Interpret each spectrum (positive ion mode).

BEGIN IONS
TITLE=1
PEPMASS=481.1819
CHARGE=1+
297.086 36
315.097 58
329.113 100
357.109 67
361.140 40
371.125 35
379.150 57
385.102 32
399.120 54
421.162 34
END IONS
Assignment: Ion formula probably C22H29N2O10+. Estimated probability 0.63. RT 3.2 min.
Assigned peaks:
  315.097 = C16H15N2O5+ (loss of C6H14O5)
  329.113 = C17H17N2O5+ (loss of C5H12O5)
  361.140 = C18H21N2O6+ (loss of C4H8O4)
  371.125 = C19H19N2O6+ (loss of C3H10O4)
  379.150 = C18H23N2O7+ (loss of C4H6O3)
  385.102 = C16H19NO10+•
  399.120 = C20H19N2O7+ (loss of C2H10O3)
  421.162 = C20H25N2O8+ (loss of C2H4O2)

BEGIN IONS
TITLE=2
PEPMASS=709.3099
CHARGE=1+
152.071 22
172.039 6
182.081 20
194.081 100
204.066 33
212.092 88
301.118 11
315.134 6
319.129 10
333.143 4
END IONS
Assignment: Low-mass fragments fit 152.071 C8H10NO2+. Ranked ion formulas (unconfirmed): C39H46N2NaO9+, score 0.09. RT 3.3 min.

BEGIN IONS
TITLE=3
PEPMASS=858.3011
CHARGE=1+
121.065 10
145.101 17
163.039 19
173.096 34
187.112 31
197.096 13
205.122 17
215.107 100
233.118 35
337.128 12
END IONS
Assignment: Ion formula probably C38H52NO21+. Estimated probability 0.73. RT 3.1 min.
Assigned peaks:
  121.065 = C8H9O+
  145.101 = C11H13+
  163.039 = C9H7O3+
  173.096 = C12H13O+
  187.112 = C13H15O+
  197.096 = C14H13O+
  205.122 = C13H17O2+
  215.107 = C14H15O2+
  233.118 = C14H17O3+
  337.128 = C17H21O7+

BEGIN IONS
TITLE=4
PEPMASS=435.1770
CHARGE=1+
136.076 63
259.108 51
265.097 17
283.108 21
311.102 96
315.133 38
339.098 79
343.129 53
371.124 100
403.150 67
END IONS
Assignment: C21H27N2O8+; most likely C21H26N2O8 as [M+H]+. No structure assigned. Estimated probability 0.81. RT 3.0 min.
Assigned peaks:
  136.076 = C8H10NO+
  259.108 = C14H15N2O3+ (loss of C7H12O5)
  283.108 = C16H15N2O3+ (loss of C5H12O5)
  315.133 = C17H19N2O4+ (loss of C4H8O4)
  339.098 = C18H15N2O5+ (loss of C3H12O3)
  343.129 = C18H19N2O5+ (loss of C3H8O3)
  371.124 = C19H19N2O6+ (loss of C2H8O2)
  403.150 = C20H23N2O7+ (loss of CH4O)

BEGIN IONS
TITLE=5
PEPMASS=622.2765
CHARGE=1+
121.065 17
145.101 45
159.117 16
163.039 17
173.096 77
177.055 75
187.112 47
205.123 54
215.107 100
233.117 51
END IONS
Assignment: Low-mass fragments fit 159.117 C12H15+, 145.101 C11H13+, 121.065 C8H9O+. Ranked ion formulas (unconfirmed): C33H40N3O9+, score 0.15. RT 3.1 min.

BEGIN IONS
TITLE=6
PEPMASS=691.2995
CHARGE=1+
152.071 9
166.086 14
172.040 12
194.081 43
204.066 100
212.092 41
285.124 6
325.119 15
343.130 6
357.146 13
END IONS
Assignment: Low-mass fragments fit 152.071 C8H10NO2+. Ranked ion formulas (unconfirmed): C39H44N2NaO8+, score 0.09. RT 3.0 min.

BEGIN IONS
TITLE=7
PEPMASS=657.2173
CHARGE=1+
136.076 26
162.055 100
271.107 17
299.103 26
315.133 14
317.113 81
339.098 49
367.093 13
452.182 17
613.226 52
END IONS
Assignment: Mass differences fit CO2 to 613.226. Low-mass fragments fit 136.076 C8H10NO+. RT 3.3 min.

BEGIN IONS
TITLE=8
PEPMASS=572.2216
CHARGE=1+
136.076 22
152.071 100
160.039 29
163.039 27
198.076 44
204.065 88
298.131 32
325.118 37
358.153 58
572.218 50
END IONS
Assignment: Low-mass fragments fit 152.071 C8H10NO2+, 136.076 C8H10NO+. Ranked ion formulas (unconfirmed): C32H34N3O5S+, score 0.24. RT 3.0 min.

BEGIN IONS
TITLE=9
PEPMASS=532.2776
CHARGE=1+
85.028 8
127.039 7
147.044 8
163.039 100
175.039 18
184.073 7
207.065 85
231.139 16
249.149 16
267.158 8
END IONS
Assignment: Low-mass fragments fit 127.039 C6H7O3+, 85.028 C4H5O2+. RT 3.2 min.

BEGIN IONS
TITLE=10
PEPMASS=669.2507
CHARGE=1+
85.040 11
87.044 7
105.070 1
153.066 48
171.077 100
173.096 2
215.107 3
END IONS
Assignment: Low-mass fragments fit 171.077 C7H11N2O3+, 153.066 C7H9N2O2+, 87.044 C4H7O2+, 85.040 C3H5N2O+. Ranked ion formulas (unconfirmed): C30H41N2O15+, score 0.33. RT 3.3 min.

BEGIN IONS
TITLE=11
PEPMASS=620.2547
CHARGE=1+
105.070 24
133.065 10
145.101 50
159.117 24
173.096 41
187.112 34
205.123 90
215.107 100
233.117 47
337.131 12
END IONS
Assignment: C27H42NO15+; most likely C27H38O15 as [M+NH4]+. No structure assigned. Estimated probability 0.72. RT 3.3 min.
Assigned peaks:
  105.070 = C8H9+
  133.065 = C9H9O+
  145.101 = C11H13+
  159.117 = C12H15+
  173.096 = C12H13O+
  187.112 = C13H15O+
  205.123 = C13H17O2+
  215.107 = C14H15O2+
  233.117 = C14H17O3+
  337.131 = C20H19NO4+•

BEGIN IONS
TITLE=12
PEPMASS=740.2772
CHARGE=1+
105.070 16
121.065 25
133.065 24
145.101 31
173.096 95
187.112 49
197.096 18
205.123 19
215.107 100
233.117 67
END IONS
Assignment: Ranked ion formulas (unconfirmed): C34H46NO17+, score 0.81. Top candidate: [M+NH4]+ of C34H42O17. Assuming C34H46NO17+: fragment formulas: 233.117 C14H17O3+, 215.107 C14H15O2+, 205.123 C13H17O2+, 197.096 C14H13O+, 187.112 C13H15O+, 173.096 C12H13O+, 145.101 C11H13+, 133.065 C9H9O+, 121.065 C8H9O+, 105.070 C8H9+. RT 3.3 min.

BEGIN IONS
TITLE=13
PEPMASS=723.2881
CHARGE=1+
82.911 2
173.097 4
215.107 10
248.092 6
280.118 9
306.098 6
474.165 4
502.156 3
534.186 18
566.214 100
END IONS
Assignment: Ranked ion formulas (unconfirmed): C36H43N4O12+, score 0.09. RT 3.3 min.

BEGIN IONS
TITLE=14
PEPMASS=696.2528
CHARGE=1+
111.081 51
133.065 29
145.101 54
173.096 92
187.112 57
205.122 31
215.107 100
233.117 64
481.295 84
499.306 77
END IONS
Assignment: Low-mass fragments fit 145.101 C11H13+, 111.081 C7H11O+. Ranked ion formulas (unconfirmed): C32H42NO16+, score 0.14. RT 3.2 min.

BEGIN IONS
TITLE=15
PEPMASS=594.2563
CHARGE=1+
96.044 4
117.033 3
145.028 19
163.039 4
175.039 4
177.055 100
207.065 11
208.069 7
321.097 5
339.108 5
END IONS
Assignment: No annotation. RT 3.1 min.

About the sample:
Organism or sample type: Cucumis melo
Mass spectrometer: q-exactive
Time: 45 days plant
Treatment: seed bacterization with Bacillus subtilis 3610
Material: leaf
Study: Bacterized plants 2 - control and 3610
